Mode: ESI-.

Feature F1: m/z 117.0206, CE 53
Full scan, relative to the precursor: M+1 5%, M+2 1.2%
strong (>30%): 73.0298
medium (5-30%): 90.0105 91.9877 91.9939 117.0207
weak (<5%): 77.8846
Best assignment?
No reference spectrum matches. Formula: undetermined. Neutral losses: CO2 to 73.0298. Fragments with one fitting formula: 73.0298 C3H5O2-. Elutes at 247 s.

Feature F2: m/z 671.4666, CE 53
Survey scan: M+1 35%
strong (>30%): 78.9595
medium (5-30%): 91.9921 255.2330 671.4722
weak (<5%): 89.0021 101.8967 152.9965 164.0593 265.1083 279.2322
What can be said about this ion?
C37H68O8P-; most likely C37H69O8P as [M-H]-. No structure assigned. Estimated probability 0.88. Elutes at 218 s.
Assigned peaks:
78.9595 = O3P-
255.2330 = C16H31O2-
671.4722 = C37H68O8P- (precursor)

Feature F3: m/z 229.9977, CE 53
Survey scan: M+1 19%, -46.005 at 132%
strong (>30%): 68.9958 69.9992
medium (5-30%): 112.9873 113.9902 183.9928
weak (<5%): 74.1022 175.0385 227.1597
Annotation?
Ion formula probably C4H3F6O4-. What was isolated is the M+1 isotope of that ion. Estimated probability 0.82. Elutes at 215 s.

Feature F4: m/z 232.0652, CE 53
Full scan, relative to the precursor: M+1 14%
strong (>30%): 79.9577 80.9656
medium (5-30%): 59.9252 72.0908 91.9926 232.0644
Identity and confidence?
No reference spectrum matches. Ranked ion formulas (unconfirmed): C9H14NO4S- (score 0.31, explains 66%). Elutes at 224 s.

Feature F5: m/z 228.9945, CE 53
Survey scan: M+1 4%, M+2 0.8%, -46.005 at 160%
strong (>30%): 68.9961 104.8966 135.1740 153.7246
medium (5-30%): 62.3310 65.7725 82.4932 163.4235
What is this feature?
Ion formula C4H3F6O4-; adduct and structure open. A better scan would help confirm this. Much of the strong signal is not assigned to this ion. Elutes at 238 s.

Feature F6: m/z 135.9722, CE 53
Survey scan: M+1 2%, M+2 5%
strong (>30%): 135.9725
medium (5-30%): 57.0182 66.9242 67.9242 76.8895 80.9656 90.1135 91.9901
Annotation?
Reads as inorganic or metal-containing ion. A better scan would help confirm this. Estimated probability 0.78. Elutes at 231 s.

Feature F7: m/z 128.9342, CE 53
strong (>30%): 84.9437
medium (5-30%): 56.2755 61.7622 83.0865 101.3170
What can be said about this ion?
Reads as inorganic or metal-containing ion. Estimated probability 0.80. Elutes at 228 s.

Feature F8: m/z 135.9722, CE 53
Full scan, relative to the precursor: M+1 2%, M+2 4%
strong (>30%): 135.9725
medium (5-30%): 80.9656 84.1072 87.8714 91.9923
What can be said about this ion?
Reads as inorganic or metal-containing ion. A better scan would help confirm this. Estimated probability 0.78. Elutes at 208 s.

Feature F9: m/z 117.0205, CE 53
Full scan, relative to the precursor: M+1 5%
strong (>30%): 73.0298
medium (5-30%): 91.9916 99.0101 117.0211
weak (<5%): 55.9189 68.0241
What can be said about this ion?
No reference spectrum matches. Formula: undetermined. Neutral losses: CO2 to 73.0298. Fragments with one fitting formula: 73.0298 C3H5O2-. Elutes at 224 s.

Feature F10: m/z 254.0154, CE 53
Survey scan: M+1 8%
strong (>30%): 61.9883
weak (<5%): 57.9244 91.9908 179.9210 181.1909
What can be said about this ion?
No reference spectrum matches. Ranked ion formulas (unconfirmed): C7H12NO5S2- (score 0.12, explains 69%). Elutes at 218 s.

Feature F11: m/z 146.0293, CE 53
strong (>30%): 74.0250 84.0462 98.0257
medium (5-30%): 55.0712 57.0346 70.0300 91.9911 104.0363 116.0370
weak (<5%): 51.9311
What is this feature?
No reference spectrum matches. Formula: undetermined. Neutral losses: CH4S to 98.0257. Fragments with one fitting formula: 74.0250 C2H4NO2-, 70.0300 C3H4NO-, 57.0346 C3H5O-. The spectrum may be mixed. Elutes at 218 s.

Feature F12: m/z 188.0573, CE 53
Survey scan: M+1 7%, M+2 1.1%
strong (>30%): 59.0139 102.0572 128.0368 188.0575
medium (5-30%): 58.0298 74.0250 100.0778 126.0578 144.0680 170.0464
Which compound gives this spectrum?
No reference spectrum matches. Formula: undetermined. Neutral losses: CO2 to 144.0680, C2H4O2 to 128.0368, C3H2O3 to 102.0572, C5H7NO3 to 59.0139. Fragments with one fitting formula: 170.0464 C7H8NO4-, 74.0250 C2H4NO2-, 59.0139 C2H3O2-, 58.0298 C2H4NO-. Elutes at 204 s.

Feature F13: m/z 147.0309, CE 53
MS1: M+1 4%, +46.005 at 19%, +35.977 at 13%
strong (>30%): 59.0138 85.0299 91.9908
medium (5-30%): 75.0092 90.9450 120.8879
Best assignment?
Ion formula probably C5H7O5-. Estimated probability 0.86. Elutes at 215 s.
Assigned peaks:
59.0138 = C2H3O2-
75.0092 = C2H3O3-
85.0299 = C4H5O2-

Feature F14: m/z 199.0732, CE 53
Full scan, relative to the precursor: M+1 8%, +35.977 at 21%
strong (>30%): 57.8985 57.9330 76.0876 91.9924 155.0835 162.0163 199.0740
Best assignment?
Ion formula probably C8H11N2O4-. A better scan would help confirm this. Much of the strong signal is not assigned to this ion. Elutes at 205 s.

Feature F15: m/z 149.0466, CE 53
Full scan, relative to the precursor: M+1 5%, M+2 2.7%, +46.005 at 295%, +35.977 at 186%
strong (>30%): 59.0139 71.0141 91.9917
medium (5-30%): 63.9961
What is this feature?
C5H9O5-; most likely C5H10O5 as [M-H]-. No structure assigned. Estimated probability 0.70. Elutes at 211 s.
Assigned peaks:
59.0139 = C2H3O2-
63.9961 = C4O-•
71.0141 = C3H3O2-

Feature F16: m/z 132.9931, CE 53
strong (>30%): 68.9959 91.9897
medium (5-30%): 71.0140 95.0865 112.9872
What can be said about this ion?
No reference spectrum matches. Formula: undetermined. Fragments with one fitting formula: 71.0140 C3H3O2-. The spectrum may be mixed. Elutes at 218 s.

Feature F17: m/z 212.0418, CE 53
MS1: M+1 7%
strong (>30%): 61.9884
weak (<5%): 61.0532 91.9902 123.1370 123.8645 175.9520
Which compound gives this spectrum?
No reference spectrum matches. Ranked ion formulas (unconfirmed): C6H14NO3S2- (score 0.28, explains 74%); C5H10NO8- (score 0.12, explains 74%). Elutes at 211 s.

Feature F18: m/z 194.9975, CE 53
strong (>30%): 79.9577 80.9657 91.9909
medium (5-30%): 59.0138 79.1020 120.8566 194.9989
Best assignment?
C5H7O6S-; most likely C5H8O6S as [M-H]-. No structure assigned. Estimated probability 0.75. The spectrum may be mixed. Elutes at 234 s.
Assigned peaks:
59.0138 = C2H3O2-
80.9657 = HO3S-
194.9989 = C5H7O6S- (precursor)

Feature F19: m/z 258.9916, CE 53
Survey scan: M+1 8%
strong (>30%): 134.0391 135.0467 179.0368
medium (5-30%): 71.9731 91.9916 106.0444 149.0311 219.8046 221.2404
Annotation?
Ion formula C9H7O7S-; adduct and structure open. A better scan would help confirm this. Much of the strong signal is not assigned to this ion. Elutes at 231 s.

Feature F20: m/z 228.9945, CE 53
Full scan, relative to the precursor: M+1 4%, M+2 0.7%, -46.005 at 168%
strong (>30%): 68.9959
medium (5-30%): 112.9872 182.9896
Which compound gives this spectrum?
Ion formula probably C4H3F6O4-. Estimated probability 0.84. Elutes at 214 s.
Assigned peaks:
68.9959 = CF3-
182.9896 = C3HF6O2-

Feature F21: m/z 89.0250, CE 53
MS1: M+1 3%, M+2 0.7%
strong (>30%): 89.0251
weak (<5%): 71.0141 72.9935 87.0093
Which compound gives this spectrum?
C3H5O3-; most likely C3H6O3 as [M-H]-. No structure assigned. Estimated probability 0.84. Elutes at 207 s.
Possible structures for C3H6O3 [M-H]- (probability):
Lactic acid, CC(O)C(=O)O (24%)
1,1-dihydroxypropan-2-one, CC(=O)C(O)O (8%)
Dihydroxyacetone, O=C(CO)CO (6%)
prop-2-ene-1,1,2-triol, C=C(O)C(O)O (5%)
3,3-dihydroxypropanal, O=CCC(O)O (4%)
something else (53%)
Assigned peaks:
71.0141 = C3H3O2-
72.9935 = C2HO3-
89.0251 = C3H5O3- (precursor)

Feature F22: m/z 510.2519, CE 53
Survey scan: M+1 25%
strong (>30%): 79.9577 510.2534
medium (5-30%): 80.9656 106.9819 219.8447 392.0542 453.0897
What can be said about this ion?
Ion formula probably C26H40NO7S-. Estimated probability 0.68. Elutes at 221 s.
Assigned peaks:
80.9656 = HO3S-
106.9819 = C2H3O3S-
510.2534 = C26H40NO7S- (precursor)

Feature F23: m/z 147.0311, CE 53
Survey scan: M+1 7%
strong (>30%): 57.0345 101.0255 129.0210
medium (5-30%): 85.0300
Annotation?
Ion formula C5H7O5-; adduct and structure open. Estimated probability 0.92. Elutes at 240 s.
Assigned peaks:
57.0345 = C3H5O-
85.0300 = C4H5O2-
101.0255 = C4H5O3-

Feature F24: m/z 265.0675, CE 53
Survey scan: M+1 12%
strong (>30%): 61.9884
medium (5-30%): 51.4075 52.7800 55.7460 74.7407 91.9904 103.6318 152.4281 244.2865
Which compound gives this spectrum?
Ion formula probably C8H13N2O8-. A better scan would help confirm this. Estimated probability 0.87. Elutes at 224 s.

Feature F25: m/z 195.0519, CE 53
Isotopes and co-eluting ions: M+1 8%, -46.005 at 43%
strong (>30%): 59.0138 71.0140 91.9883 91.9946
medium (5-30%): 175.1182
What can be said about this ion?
Ion formula probably C6H11O7-. Much of the strong signal is not assigned to this ion. Elutes at 208 s.

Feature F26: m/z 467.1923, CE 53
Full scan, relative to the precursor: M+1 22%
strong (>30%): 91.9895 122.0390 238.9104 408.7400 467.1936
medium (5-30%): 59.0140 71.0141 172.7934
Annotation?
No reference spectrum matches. Formula: undetermined. Fragments with one fitting formula: 71.0141 C3H3O2-, 59.0140 C2H3O2-. Elutes at 208 s.

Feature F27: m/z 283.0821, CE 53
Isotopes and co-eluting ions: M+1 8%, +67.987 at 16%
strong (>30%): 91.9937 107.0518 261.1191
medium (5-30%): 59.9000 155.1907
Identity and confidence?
Ion formula probably C13H15O7-. Much of the strong signal is not assigned to this ion. Elutes at 231 s.

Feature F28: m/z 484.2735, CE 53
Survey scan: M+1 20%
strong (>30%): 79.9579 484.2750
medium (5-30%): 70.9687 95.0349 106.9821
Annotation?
Tentatively CC(CC(=O)NCCS(=O)(=O)O)C1CCC2C3C(O)CC4CC(O)CCC4(C)C3CCC12C or a related isomer (C25H43NO6S, [M-H]-). A better scan would help confirm this. Estimated probability 0.67. Elutes at 241 s.
Possible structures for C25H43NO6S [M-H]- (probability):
CC(CC(=O)NCCS(=O)(=O)O)C1CCC2C3C(O)CC4CC(O)CCC4(C)C3CCC12C (10%)
CC12CCC(O)CC1CCC1C2CC(O)C2(C)C(CCCC(=O)NCCS(=O)(=O)O)CCC12 (4%)
something else (86%)
Assigned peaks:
95.0349 = C2H7O4-
484.2750 = C25H42NO6S- (precursor)

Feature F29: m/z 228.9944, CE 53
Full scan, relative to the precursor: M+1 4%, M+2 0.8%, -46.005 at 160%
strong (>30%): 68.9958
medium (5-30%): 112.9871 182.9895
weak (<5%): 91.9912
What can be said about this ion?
Ion formula probably C4H3F6O4-. Estimated probability 0.84. Elutes at 237 s.
Assigned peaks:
68.9958 = CF3-
182.9895 = C3HF6O2-

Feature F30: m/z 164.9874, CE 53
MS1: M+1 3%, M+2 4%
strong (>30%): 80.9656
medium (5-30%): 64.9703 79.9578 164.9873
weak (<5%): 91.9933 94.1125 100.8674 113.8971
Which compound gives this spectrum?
Reads as inorganic or metal-containing ion. A better scan would help confirm this. Estimated probability 0.78. Elutes at 205 s.

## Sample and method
Organism: Mus musculus
MS platform: Thermo Q Exactive Orbitrap
Study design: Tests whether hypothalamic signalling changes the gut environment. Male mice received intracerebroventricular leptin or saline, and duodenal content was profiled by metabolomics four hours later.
Treatment: vehicle (saline)
Material: duodenum intestinal content
Time: 4 h after injection
Run details: treatment group: Vehicle; chromatography: HILIC; Merck SeQuant ZIC-HILIC (150 x 2.1 mm, 5 µm)
Study: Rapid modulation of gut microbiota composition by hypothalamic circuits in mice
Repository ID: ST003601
